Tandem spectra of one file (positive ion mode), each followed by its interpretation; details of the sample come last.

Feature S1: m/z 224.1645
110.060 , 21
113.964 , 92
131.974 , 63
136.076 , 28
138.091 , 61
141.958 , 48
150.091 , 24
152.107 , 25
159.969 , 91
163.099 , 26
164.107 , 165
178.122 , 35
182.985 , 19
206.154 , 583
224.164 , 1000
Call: C13H22NO2+; most likely C13H21NO2 as [M+H]+. No structure assigned. Observed at 536 s.
Annotated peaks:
- 224.164 = precursor
- 206.154 = C13H20NO+ (loss of H2O)
- 164.107 = C10H14NO+ (loss of C3H8O)
- 152.107 = C9H14NO+ (loss of C4H8O)
- 138.091 = C8H12NO+ (loss of C5H10O)
- 136.076 = C8H10NO+ (loss of C5H12O)

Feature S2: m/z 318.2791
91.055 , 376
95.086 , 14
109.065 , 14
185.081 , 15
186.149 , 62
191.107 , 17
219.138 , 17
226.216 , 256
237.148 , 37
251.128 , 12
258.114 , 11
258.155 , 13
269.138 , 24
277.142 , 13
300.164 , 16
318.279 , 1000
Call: Best ion formula, uncertain: C21H36NO+. This spectrum alone may not be enough to confirm it. Observed at 536 s.
Annotated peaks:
- 318.279 = precursor
- 226.216 = C14H28NO+ (loss of C7H8)
- 91.055 = C7H7+

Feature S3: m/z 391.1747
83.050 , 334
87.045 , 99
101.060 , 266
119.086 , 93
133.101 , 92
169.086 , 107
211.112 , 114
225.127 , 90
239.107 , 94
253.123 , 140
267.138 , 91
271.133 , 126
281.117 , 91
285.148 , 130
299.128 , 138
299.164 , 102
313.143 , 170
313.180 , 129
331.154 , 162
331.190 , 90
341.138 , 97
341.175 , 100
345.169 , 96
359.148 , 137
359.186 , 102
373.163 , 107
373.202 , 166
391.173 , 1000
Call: Losses from the precursor: CH4O to 359.148, CH2O2 to 345.169, C2H4O2 to 331.154, C6H12O6 to 211.112. Small ions: 133.101 C10H13+, 119.086 C9H11+, 101.060 C5H9O2+, 87.045 C4H7O2+, 83.050 C5H7O+. Observed at 538 s.

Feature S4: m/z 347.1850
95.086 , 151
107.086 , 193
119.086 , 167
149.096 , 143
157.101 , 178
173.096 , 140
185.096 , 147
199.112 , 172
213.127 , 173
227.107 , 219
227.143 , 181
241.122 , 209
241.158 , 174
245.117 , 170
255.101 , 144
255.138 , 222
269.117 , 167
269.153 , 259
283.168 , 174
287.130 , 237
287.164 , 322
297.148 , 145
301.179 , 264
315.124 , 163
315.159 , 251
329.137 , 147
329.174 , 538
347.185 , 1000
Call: Composition C20H27O5+; not identified further. Observed at 538 s.
Annotated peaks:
- 347.185 = precursor
- 315.159 = C19H23O4+ (loss of CH4O)
- 287.164 = C18H23O3+ (loss of C2H4O2)
- 269.117 = C17H17O3+ (loss of C3H10O2)
- 255.138 = C17H19O2+ (loss of C3H8O3)
- 245.117 = C15H17O3+
- 241.158 = C17H21O+
- 241.122 = C16H17O2+
- 227.143 = C16H19O+
- 227.107 = C15H15O2+
- 199.112 = C14H15O+
- 185.096 = C13H13O+
- 173.096 = C12H13O+
- 157.101 = C12H13+
- 149.096 = C10H13O+
- 119.086 = C9H11+
- 107.086 = C8H11+
- 95.086 = C7H11+

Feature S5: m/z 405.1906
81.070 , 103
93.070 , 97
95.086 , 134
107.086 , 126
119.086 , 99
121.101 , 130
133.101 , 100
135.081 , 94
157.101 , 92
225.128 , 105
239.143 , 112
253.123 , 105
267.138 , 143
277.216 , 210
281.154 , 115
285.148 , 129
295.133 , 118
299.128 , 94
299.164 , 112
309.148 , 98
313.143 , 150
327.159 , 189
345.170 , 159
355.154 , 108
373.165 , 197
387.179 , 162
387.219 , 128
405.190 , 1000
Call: Composition C22H29O7+; not identified further. Observed at 540 s.
Annotated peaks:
- 405.190 = precursor
- 373.165 = C21H25O6+ (loss of CH4O)
- 355.154 = C21H23O5+ (loss of CH6O2)
- 345.170 = C20H25O5+ (loss of C2H4O2)
- 327.159 = C20H23O4+ (loss of C2H6O3)
- 309.148 = C20H21O3+ (loss of C2H8O4)
- 299.164 = C19H23O3+
- 299.128 = C18H19O4+
- 295.133 = C19H19O3+
- 285.148 = C18H21O3+
- 281.154 = C19H21O2+
- 267.138 = C18H19O2+
- 253.123 = C17H17O2+
- 239.143 = C17H19O+
- 225.128 = C16H17O+
- 157.101 = C12H13+
- 135.081 = C9H11O+
- 133.101 = C10H13+
- 121.101 = C9H13+
- 119.086 = C9H11+
- 107.086 = C8H11+
- 95.086 = C7H11+
- 93.070 = C7H9+
- 81.070 = C6H9+

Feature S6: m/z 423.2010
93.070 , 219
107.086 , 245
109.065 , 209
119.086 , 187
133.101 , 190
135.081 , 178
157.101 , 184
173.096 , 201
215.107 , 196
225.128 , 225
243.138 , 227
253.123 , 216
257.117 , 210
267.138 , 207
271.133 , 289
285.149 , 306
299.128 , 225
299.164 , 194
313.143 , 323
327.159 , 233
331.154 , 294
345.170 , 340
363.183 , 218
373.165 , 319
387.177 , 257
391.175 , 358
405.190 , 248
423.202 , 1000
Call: C22H31O8+; most likely C22H30O8 as [M+H]+. No structure assigned. Observed at 542 s.
Annotated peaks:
- 423.202 = precursor
- 391.175 = C21H27O7+ (loss of CH4O)
- 373.165 = C21H25O6+ (loss of CH6O2)
- 345.170 = C20H25O5+ (loss of C2H6O3)
- 331.154 = C19H23O5+ (loss of C3H8O3)
- 313.143 = C19H21O4+
- 299.164 = C19H23O3+
- 285.149 = C18H21O3+
- 271.133 = C17H19O3+
- 257.117 = C16H17O3+
- 243.138 = C16H19O2+
- 225.128 = C16H17O+
- 215.107 = C14H15O2+
- 173.096 = C12H13O+
- 157.101 = C12H13+
- 135.081 = C9H11O+
- 133.101 = C10H13+
- 119.086 = C9H11+
- 109.065 = C7H9O+
- 107.086 = C8H11+
- 93.070 = C7H9+

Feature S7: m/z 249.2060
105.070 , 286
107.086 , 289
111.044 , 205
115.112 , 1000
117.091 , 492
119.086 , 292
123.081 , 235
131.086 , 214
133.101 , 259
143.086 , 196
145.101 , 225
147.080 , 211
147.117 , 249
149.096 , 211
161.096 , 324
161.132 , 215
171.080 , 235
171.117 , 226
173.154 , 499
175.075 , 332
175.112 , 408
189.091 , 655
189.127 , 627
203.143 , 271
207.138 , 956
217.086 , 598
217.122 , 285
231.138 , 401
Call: Best ion formula, uncertain: C13H29O4+. This spectrum alone may not be enough to confirm it. Observed at 543 s.

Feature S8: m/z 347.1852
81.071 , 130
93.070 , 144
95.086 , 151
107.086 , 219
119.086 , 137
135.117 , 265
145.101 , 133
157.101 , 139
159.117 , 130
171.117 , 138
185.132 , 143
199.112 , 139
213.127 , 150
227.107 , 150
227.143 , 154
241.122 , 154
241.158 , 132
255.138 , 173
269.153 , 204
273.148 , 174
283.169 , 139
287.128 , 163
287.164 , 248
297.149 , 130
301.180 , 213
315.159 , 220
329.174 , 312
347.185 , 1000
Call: Composition C20H27O5+; not identified further. Observed at 547 s.
Annotated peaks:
- 347.185 = precursor
- 315.159 = C19H23O4+ (loss of CH4O)
- 301.180 = C19H25O3+ (loss of CH2O2)
- 297.149 = C19H21O3+ (loss of CH6O2)
- 287.164 = C18H23O3+ (loss of C2H4O2)
- 287.128 = C17H19O4+ (loss of C3H8O)
- 273.148 = C17H21O3+ (loss of C3H6O2)
- 269.153 = C18H21O2+ (loss of C2H6O3)
- 255.138 = C17H19O2+ (loss of C3H8O3)
- 241.158 = C17H21O+
- 241.122 = C16H17O2+
- 227.143 = C16H19O+
- 227.107 = C15H15O2+
- 213.127 = C15H17O+
- 199.112 = C14H15O+
- 185.132 = C14H17+
- 171.117 = C13H15+
- 159.117 = C12H15+
- 157.101 = C12H13+
- 145.101 = C11H13+
- 135.117 = C10H15+
- 119.086 = C9H11+
- 107.086 = C8H11+
- 95.086 = C7H11+
- 93.070 = C7H9+
- 81.071 = C6H9+

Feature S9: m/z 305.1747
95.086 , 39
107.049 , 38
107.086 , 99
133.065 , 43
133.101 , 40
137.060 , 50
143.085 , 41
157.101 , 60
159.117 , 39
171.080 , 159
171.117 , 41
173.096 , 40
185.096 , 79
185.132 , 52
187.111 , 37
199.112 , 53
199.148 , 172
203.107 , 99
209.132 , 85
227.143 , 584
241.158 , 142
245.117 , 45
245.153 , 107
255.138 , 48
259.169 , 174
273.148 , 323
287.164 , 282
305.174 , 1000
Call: C18H25O4+; most likely C18H24O4 as [M+H]+. No structure assigned. Observed at 548 s.
Annotated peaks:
- 305.174 = precursor
- 287.164 = C18H23O3+ (loss of H2O)
- 259.169 = C17H23O2+ (loss of CH2O2)
- 255.138 = C17H19O2+ (loss of CH6O2)
- 245.153 = C16H21O2+ (loss of C2H4O2)
- 245.117 = C15H17O3+ (loss of C3H8O)
- 241.158 = C17H21O+ (loss of CH2O2 + H2O)
- 227.143 = C16H19O+ (loss of C2H6O3)
- 209.132 = C16H17+ (loss of C2H8O4)
- 203.107 = C13H15O2+
- 199.148 = C15H19+
- 199.112 = C14H15O+
- 187.111 = C13H15O+
- 185.132 = C14H17+
- 185.096 = C13H13O+
- 173.096 = C12H13O+
- 171.117 = C13H15+
- 171.080 = C12H11O+
- 159.117 = C12H15+
- 157.101 = C12H13+
- 143.085 = C11H11+
- 137.060 = C8H9O2+
- 133.101 = C10H13+
- 133.065 = C9H9O+
- 107.086 = C8H11+
- 107.049 = C7H7O+
- 95.086 = C7H11+

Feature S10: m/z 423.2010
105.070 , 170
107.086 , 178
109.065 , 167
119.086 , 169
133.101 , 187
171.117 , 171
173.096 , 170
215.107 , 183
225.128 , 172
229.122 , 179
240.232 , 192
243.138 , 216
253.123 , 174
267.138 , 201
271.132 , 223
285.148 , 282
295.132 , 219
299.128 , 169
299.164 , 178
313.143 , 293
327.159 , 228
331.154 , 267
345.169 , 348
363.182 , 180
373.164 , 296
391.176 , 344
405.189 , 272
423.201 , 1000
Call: C22H31O8+; most likely C22H30O8 as [M+H]+. No structure assigned. Observed at 549 s.
Annotated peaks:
- 423.201 = precursor
- 391.176 = C21H27O7+ (loss of CH4O)
- 363.182 = C20H27O6+ (loss of C2H4O2)
- 345.169 = C20H25O5+ (loss of C2H6O3)
- 331.154 = C19H23O5+ (loss of C3H8O3)
- 313.143 = C19H21O4+
- 299.164 = C19H23O3+
- 285.148 = C18H21O3+
- 243.138 = C16H19O2+
- 229.122 = C15H17O2+
- 225.128 = C16H17O+
- 215.107 = C14H15O2+
- 173.096 = C12H13O+
- 171.117 = C13H15+
- 133.101 = C10H13+
- 119.086 = C9H11+
- 109.065 = C7H9O+
- 107.086 = C8H11+
- 105.070 = C8H9+

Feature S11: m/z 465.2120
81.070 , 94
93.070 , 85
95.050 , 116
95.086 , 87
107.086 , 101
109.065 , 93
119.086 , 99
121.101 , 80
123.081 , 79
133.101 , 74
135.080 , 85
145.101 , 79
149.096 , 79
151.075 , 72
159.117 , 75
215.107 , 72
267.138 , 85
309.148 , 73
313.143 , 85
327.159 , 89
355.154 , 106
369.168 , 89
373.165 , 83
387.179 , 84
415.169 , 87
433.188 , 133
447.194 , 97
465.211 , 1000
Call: Composition C24H33O9+; not identified further. Observed at 552 s.
Annotated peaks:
- 465.211 = precursor
- 373.165 = C21H25O6+ (loss of C3H8O3)
- 355.154 = C21H23O5+
- 313.143 = C19H21O4+
- 267.138 = C18H19O2+
- 215.107 = C14H15O2+
- 159.117 = C12H15+
- 151.075 = C9H11O2+
- 149.096 = C10H13O+
- 145.101 = C11H13+
- 135.080 = C9H11O+
- 133.101 = C10H13+
- 123.081 = C8H11O+
- 121.101 = C9H13+
- 119.086 = C9H11+
- 109.065 = C7H9O+
- 107.086 = C8H11+
- 95.086 = C7H11+
- 95.050 = C6H7O+
- 93.070 = C7H9+
- 81.070 = C6H9+

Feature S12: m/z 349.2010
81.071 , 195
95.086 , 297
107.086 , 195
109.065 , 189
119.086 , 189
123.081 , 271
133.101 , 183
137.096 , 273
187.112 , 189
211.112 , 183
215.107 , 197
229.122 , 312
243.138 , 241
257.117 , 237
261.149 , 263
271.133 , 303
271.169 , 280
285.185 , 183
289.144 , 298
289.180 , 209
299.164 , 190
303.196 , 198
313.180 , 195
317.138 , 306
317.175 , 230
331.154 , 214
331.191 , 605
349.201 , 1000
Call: C20H29O5+; most likely C20H28O5 as [M+H]+. No structure assigned. Observed at 554 s.
Annotated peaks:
- 349.201 = precursor
- 331.191 = C20H27O4+ (loss of H2O)
- 317.175 = C19H25O4+ (loss of CH4O)
- 313.180 = C20H25O3+ (loss of 2 H2O)
- 303.196 = C19H27O3+ (loss of CH2O2)
- 299.164 = C19H23O3+ (loss of CH6O2)
- 289.180 = C18H25O3+ (loss of C2H4O2)
- 289.144 = C17H21O4+ (loss of C3H8O)
- 285.185 = C19H25O2+ (loss of CH2O2 + H2O)
- 271.169 = C18H23O2+ (loss of C2H6O3)
- 271.133 = C17H19O3+ (loss of C3H10O2)
- 261.149 = C16H21O3+ (loss of C4H8O2)
- 243.138 = C16H19O2+
- 229.122 = C15H17O2+
- 215.107 = C14H15O2+
- 187.112 = C13H15O+
- 137.096 = C9H13O+
- 133.101 = C10H13+
- 123.081 = C8H11O+
- 119.086 = C9H11+
- 109.065 = C7H9O+
- 107.086 = C8H11+
- 95.086 = C7H11+
- 81.071 = C6H9+

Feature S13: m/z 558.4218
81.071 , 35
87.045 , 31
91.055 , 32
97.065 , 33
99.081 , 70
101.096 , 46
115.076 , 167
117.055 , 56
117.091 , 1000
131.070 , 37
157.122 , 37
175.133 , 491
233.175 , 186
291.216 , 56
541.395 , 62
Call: Tentatively PPG (9), CC(O)COC(C)COC(C)COC(C)COC(C)COC(C)COC(C)COC(C)COC(C)CO (C27H56O10, [M+NH4]+). Observed at 559 s.
Candidates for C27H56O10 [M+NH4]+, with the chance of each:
- PPG (9), CC(O)COC(C)COC(C)COC(C)COC(C)COC(C)COC(C)COC(C)COC(C)CO: 0.65
- none of these: 0.35
Annotated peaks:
- 541.395 = C27H57O10+ (loss of NH3)
- 291.216 = C15H31O5+
- 233.175 = C12H25O4+
- 175.133 = C9H19O3+
- 117.091 = C6H13O2+
- 117.055 = C5H9O3+
- 115.076 = C6H11O2+
- 101.096 = C6H13O+
- 99.081 = C6H11O+

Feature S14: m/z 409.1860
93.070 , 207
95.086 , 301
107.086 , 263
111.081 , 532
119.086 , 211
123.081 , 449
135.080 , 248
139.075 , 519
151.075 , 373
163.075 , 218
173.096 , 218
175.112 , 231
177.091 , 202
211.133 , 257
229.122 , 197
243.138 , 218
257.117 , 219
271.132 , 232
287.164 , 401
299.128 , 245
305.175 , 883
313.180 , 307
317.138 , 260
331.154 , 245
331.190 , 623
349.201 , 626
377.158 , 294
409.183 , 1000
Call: Formula candidates: C21H29O8+, score 0.70. The first would be C21H28O8 as [M+H]+. Assuming C21H29O8+: main product ions: 331.190 C20H27O4+, 317.138 C18H21O5+, 313.180 C20H25O3+, 305.175 C18H25O4+, 299.128 C18H19O4+, 257.117 C16H17O3+, 243.138 C16H19O2+, 229.122 C15H17O2+, 211.133 C12H19O3+, 177.091 C11H13O2+, 175.112 C12H15O+, 173.096 C12H13O+, 163.075 C10H11O2+, 151.075 C9H11O2+, 139.075 C8H11O2+, 135.080 C9H11O+, 123.081 C8H11O+, 119.086 C9H11+, 111.081 C7H11O+, 107.086 C8H11+, 95.086 C7H11+, 93.070 C7H9+. Losses from the precursor: C6H12O6 to 229.122. Observed at 559 s.

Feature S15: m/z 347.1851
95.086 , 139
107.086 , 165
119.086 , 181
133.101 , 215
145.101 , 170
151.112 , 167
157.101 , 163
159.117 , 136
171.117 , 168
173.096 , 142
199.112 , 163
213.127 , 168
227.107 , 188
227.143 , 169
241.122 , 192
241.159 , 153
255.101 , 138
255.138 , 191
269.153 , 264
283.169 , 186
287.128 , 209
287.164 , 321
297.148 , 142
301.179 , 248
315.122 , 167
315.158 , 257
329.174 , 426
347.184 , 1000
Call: Composition C20H27O5+; not identified further. Observed at 564 s.
Annotated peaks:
- 347.184 = precursor
- 287.128 = C17H19O4+ (loss of C3H8O)
- 255.138 = C17H19O2+ (loss of C3H8O3)
- 241.159 = C17H21O+
- 241.122 = C16H17O2+
- 227.143 = C16H19O+
- 227.107 = C15H15O2+
- 213.127 = C15H17O+
- 199.112 = C14H15O+
- 173.096 = C12H13O+
- 171.117 = C13H15+
- 159.117 = C12H15+
- 157.101 = C12H13+
- 151.112 = C10H15O+
- 145.101 = C11H13+
- 133.101 = C10H13+
- 119.086 = C9H11+
- 107.086 = C8H11+
- 95.086 = C7H11+

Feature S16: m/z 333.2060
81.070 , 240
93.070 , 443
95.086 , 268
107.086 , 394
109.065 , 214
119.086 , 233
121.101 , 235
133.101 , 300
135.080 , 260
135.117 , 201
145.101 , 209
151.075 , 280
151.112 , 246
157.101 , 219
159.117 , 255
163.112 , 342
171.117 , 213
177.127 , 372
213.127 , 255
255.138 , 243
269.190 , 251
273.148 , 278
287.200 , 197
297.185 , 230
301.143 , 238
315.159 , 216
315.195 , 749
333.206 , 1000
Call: C20H29O4+; most likely C20H28O4 as [M+H]+. No structure assigned. Observed at 572 s.
Annotated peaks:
- 333.206 = precursor
- 273.148 = C17H21O3+ (loss of C3H8O)
- 255.138 = C17H19O2+ (loss of C3H10O2)
- 213.127 = C15H17O+
- 177.127 = C12H17O+
- 171.117 = C13H15+
- 163.112 = C11H15O+
- 159.117 = C12H15+
- 157.101 = C12H13+
- 151.112 = C10H15O+
- 151.075 = C9H11O2+
- 145.101 = C11H13+
- 135.117 = C10H15+
- 135.080 = C9H11O+
- 133.101 = C10H13+
- 121.101 = C9H13+
- 119.086 = C9H11+
- 109.065 = C7H9O+
- 107.086 = C8H11+
- 95.086 = C7H11+
- 93.070 = C7H9+
- 81.070 = C6H9+

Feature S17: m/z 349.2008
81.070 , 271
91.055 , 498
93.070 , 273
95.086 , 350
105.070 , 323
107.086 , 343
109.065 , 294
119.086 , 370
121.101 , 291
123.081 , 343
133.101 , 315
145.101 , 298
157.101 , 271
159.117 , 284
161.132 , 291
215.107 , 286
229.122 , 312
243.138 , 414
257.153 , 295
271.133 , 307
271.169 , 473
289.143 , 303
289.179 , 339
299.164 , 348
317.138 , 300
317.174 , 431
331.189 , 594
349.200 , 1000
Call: C20H29O5+; most likely C20H28O5 as [M+H]+. No structure assigned. Observed at 590 s.
Annotated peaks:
- 349.200 = precursor
- 299.164 = C19H23O3+ (loss of CH6O2)
- 289.143 = C17H21O4+ (loss of C3H8O)
- 271.133 = C17H19O3+ (loss of C3H10O2)
- 257.153 = C17H21O2+ (loss of C3H8O3)
- 243.138 = C16H19O2+
- 229.122 = C15H17O2+
- 215.107 = C14H15O2+
- 161.132 = C12H17+
- 159.117 = C12H15+
- 157.101 = C12H13+
- 145.101 = C11H13+
- 133.101 = C10H13+
- 123.081 = C8H11O+
- 121.101 = C9H13+
- 119.086 = C9H11+
- 109.065 = C7H9O+
- 107.086 = C8H11+
- 105.070 = C8H9+
- 95.086 = C7H11+
- 93.070 = C7H9+
- 91.055 = C7H7+
- 81.070 = C6H9+

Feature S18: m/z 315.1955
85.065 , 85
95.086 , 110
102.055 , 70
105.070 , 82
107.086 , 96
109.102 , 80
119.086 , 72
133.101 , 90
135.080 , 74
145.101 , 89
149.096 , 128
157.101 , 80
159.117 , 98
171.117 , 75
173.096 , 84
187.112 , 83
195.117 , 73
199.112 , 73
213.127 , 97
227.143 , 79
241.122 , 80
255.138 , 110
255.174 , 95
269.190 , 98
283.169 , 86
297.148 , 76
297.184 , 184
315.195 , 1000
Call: Composition C20H27O3+; not identified further. Observed at 591 s.
Annotated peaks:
- 315.195 = precursor
- 283.169 = C19H23O2+ (loss of CH4O)
- 255.174 = C18H23O+ (loss of C2H4O2)
- 255.138 = C17H19O2+ (loss of C3H8O)
- 241.122 = C16H17O2+ (loss of C4H10O)
- 227.143 = C16H19O+ (loss of C4H8O2)
- 213.127 = C15H17O+
- 199.112 = C14H15O+
- 195.117 = C15H15+
- 187.112 = C13H15O+
- 173.096 = C12H13O+
- 171.117 = C13H15+
- 159.117 = C12H15+
- 157.101 = C12H13+
- 149.096 = C10H13O+
- 145.101 = C11H13+
- 135.080 = C9H11O+
- 133.101 = C10H13+
- 119.086 = C9H11+
- 109.102 = C8H13+
- 107.086 = C8H11+
- 105.070 = C8H9+
- 95.086 = C7H11+
- 85.065 = C5H9O+

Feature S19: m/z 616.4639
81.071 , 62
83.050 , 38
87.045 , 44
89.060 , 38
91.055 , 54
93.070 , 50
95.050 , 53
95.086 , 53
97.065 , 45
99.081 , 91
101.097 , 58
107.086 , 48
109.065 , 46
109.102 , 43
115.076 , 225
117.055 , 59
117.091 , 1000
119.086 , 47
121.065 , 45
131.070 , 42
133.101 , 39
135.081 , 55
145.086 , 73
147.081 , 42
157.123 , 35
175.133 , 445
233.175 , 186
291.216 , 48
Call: Tentatively PPG (10), CC(O)COC(C)COC(C)COC(C)COC(C)COC(C)COC(C)COC(C)COC(C)COC(C)CO (C30H62O11, [M+NH4]+). Observed at 593 s.
Candidates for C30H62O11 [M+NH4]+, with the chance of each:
- PPG (10), CC(O)COC(C)COC(C)COC(C)COC(C)COC(C)COC(C)COC(C)COC(C)COC(C)CO: 0.66
- CC(O)COC(C)COC(C)COC(C)COC(C)COCC(C)OCC(C)OCC(C)OCC(C)OCC(C)O: 0.07
- none of these: 0.27
Annotated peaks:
- 291.216 = C15H31O5+
- 233.175 = C12H25O4+
- 175.133 = C9H19O3+
- 147.081 = C10H11O+
- 145.086 = C7H13O3+
- 135.081 = C9H11O+
- 131.070 = C6H11O3+
- 121.065 = C8H9O+
- 119.086 = C9H11+
- 117.091 = C6H13O2+
- 117.055 = C5H9O3+
- 115.076 = C6H11O2+
- 109.102 = C8H13+
- 109.065 = C7H9O+
- 107.086 = C8H11+
- 101.097 = C6H13O+
- 99.081 = C6H11O+
- 97.065 = C6H9O+
- 95.086 = C7H11+
- 95.050 = C6H7O+
- 93.070 = C7H9+
- 91.055 = C7H7+
- 87.045 = C4H7O2+
- 81.071 = C6H9+

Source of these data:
Study organism: Microbiota
Mass spectrometer: Q Exactive
Method: Q Exactive
Material: coral reef dissolved organic matter
Study: 190325 TX CU18 MCSMAC MeOH H20 FA
